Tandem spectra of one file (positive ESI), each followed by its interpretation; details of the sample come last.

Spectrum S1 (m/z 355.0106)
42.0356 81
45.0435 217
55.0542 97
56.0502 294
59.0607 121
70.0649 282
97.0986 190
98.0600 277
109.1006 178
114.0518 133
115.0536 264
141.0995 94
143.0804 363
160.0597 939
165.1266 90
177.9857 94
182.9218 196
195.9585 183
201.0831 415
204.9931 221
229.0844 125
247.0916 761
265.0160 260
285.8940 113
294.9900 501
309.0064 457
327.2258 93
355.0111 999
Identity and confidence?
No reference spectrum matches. No confident formula. Mass differences fit CH2O2 to 309.0064, C2H4O2 to 294.9900. Low-mass fragments fit 143.0804 C6H11N2O2+, 115.0536 C9H7+, 109.1006 C8H13+, 70.0649 C4H8N+, 59.0607 C2H7N2+, 56.0502 C3H6N+, 55.0542 C4H7+. It comes off at 2902 s.

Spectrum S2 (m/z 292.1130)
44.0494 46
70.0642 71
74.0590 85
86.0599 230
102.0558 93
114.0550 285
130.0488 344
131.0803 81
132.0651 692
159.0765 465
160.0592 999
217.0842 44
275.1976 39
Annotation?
Tentatively NC(=O)CN(CCN(CC(=O)O)CC(=O)O)CC(=O)O or a related isomer (C10H17N3O7, [M+H]+). Class: Carboxylic acids and derivatives. It comes off at 2886 s.
Peak formulas, by exact mass: m/z 44.0494 C2H6N+; m/z 70.0642 C4H8N+; m/z 74.0590 C3H8NO+; m/z 86.0599 C4H8NO+; m/z 114.0550 C5H8NO2+ loss of C5H10N2O5; m/z 130.0488 C5H8NO3+ loss of C5H10N2O4; m/z 131.0803 C5H11N2O2+ loss of C5H7NO5; m/z 132.0651 C5H10NO3+ loss of C5H8N2O4; m/z 159.0765 C6H11N2O3+ loss of C4H7NO4; m/z 160.0592 C6H10NO4+ loss of C4H8N2O3
Possible structures for C10H17N3O7 [M+H]+ (probability): NC(=O)CN(CCN(CC(=O)O)CC(=O)O)CC(=O)O (0.39); something else (0.61)

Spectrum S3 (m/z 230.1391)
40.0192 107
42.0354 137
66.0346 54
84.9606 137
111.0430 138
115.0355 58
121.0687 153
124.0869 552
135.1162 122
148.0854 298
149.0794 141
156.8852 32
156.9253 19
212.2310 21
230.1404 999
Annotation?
Tentative composition C12H16N5+. This spectrum alone may not be enough to confirm it. It comes off at 2904 s.

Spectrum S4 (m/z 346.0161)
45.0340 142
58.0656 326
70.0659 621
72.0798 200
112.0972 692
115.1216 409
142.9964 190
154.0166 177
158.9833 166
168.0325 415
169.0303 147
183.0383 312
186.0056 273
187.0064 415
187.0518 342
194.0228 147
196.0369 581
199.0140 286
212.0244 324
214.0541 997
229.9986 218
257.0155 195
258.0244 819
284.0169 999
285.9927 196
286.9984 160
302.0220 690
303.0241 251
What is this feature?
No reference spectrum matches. Formula candidates: C11H12N3O6S2+ (70% of fragment height). Low-mass fragments fit 142.9964 C5H3O5+, 72.0798 C4H10N+, 70.0659 C4H8N+, 58.0656 C3H8N+, 45.0340 C2H5O+. It comes off at 2898 s.

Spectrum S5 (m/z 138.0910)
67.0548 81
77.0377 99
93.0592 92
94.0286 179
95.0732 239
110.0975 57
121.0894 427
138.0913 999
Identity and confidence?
Likely formula C8H11NO ([M+H]+, ion C8H12NO+). It comes off at 2890 s.
Peak formulas, by exact mass: m/z 67.0548 C5H7+ loss of C3H5NO; m/z 77.0377 C6H5+ loss of C2H7NO; m/z 94.0286 C5H4NO+ loss of C3H8; m/z 121.0894 C8H11N+•; m/z 138.0913 C8H12NO+ (precursor)
Possible structures (probability): 2,4,6-Trimethylpyridine 1-oxide, Cc1cc(C)[n+]([O-])c(C)c1 as [M+H]+ (0.24); 1-hydroxy-2,4,5-trimethylpyridin-1-ium, Cc1cc(C)[n+](O)cc1C as [M]+ (0.13); 1-hydroxy-2,3,6-trimethylpyridin-1-ium, Cc1ccc(C)[n+](O)c1C as [M]+ (0.09); 1-hydroxy-2,3,4-trimethylpyridin-1-ium, Cc1cc[n+](O)c(C)c1C as [M]+ (0.07); 2,3,5-trimethyl-1-oxidopyridin-1-ium, Cc1cc(C)c(C)[n+]([O-])c1 as [M+H]+ (0.04); something else (0.43)

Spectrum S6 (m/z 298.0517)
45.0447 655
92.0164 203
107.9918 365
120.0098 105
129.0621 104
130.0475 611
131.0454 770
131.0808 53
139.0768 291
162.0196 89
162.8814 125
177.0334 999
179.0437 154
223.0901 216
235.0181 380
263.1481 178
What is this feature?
Ion formula C10H13NNaO8+; adduct and structure open. Another ion of the same compound would help confirm this. Much of the strong signal is not assigned to this ion. It comes off at 2885 s.

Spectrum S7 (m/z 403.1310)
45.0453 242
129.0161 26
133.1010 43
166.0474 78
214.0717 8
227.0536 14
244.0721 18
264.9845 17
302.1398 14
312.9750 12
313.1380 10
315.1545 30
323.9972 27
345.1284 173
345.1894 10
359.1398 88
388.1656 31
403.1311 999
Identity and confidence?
[M+Na]+ of C14H24N2O10; best candidate, uncertain: EGTA, O=C(O)CN(CCOCCOCCN(CC(=O)O)CC(=O)O)CC(=O)O. Class: Carboxylic acids and derivatives. It comes off at 2891 s.
Peak formulas, by exact mass: m/z 129.0161 C3H6NaO4+; m/z 133.1010 C10H13+; m/z 166.0474 C6H9NNaO3+; m/z 359.1398 C13H24N2NaO8+ loss of CO2; m/z 403.1311 C14H24N2NaO10+ (precursor)
Possible structures for C14H24N2O10 [M+Na]+ (probability): EGTA, O=C(O)CN(CCOCCOCCN(CC(=O)O)CC(=O)O)CC(=O)O (0.67); something else (0.33)

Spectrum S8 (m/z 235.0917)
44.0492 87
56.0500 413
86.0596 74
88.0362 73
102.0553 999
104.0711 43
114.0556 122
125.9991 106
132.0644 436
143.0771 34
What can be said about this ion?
Tentatively Ethylenediaminetriacetic acid, O=C(O)CNCCN(CC(=O)O)CC(=O)O or a related isomer (C8H14N2O6, [M+H]+). Class: Carboxylic acids and derivatives. It comes off at 2892 s.
Peak formulas, by exact mass: m/z 44.0492 C2H6N+ loss of C6H9NO6; m/z 56.0500 C3H6N+ loss of C5H9NO6; m/z 86.0596 C4H8NO+ loss of C4H7NO5; m/z 102.0553 C4H8NO2+ loss of C4H7NO4; m/z 104.0711 C4H10NO2+ loss of C4H5NO4; m/z 114.0556 C5H8NO2+ loss of C3H7NO4; m/z 132.0644 C5H10NO3+ loss of C3H5NO3
Possible structures for C8H14N2O6 [M+H]+ (probability): Ethylenediaminetriacetic acid, O=C(O)CNCCN(CC(=O)O)CC(=O)O (0.39); something else (0.61)

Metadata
Organism: Homo sapiens
MS platform: 6545 Q-TOF LC/MS
Title: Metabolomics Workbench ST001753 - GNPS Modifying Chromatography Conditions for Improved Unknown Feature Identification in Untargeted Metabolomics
Tags: GNPS
MassIVE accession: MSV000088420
